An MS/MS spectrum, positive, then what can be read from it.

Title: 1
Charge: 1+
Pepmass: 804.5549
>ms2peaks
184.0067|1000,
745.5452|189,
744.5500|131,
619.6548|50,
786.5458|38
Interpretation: Ion formula probably C46H79NO8P+. This scan alone may not settle the call. Estimated probability 0.72. Observed at 51.3 min.

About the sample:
Sample origin: Homo sapiens
Mass spectrometer: LTQ Orbitrap Velos
Treatment: mock infection (no virus)
Time: 24 h
Material: primary lung fibroblasts
Method: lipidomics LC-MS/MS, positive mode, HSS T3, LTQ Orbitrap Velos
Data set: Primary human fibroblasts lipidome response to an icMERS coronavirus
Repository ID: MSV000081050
